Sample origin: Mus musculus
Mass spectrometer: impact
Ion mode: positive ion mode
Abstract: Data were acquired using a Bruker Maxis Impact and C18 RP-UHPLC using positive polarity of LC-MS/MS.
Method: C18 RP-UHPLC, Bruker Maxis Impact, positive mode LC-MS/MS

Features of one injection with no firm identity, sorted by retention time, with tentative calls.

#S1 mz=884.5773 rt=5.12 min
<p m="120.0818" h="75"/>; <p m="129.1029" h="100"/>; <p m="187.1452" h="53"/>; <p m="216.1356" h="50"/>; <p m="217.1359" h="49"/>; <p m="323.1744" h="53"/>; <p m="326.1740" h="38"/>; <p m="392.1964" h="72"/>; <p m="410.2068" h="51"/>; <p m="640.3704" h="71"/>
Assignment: No formula scored well. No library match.

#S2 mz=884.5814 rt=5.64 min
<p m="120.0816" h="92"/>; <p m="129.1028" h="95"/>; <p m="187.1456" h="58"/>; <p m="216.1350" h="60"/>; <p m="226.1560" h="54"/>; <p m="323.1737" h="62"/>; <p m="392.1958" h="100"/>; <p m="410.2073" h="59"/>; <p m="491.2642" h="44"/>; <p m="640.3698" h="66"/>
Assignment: No formula scored well. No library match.

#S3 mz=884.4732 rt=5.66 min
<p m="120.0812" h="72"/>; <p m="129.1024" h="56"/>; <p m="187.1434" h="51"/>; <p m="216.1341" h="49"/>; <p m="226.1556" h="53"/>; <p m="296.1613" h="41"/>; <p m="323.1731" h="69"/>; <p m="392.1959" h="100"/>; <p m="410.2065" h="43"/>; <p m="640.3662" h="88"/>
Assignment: No formula scored well. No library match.

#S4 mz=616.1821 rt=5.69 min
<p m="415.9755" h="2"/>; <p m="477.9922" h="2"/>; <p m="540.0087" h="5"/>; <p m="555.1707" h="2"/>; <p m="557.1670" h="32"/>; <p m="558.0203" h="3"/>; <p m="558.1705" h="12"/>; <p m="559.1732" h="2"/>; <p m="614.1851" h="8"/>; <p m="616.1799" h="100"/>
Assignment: Formula candidates: C28H30N3O13+ 0.22. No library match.

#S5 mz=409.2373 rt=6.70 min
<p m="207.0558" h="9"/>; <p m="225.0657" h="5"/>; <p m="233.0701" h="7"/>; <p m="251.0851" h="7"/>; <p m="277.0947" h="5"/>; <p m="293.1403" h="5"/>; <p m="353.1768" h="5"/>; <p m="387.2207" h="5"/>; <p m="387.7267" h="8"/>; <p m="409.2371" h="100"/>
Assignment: Ion formula probably C19H38O7P+. Possibly formed in the source.
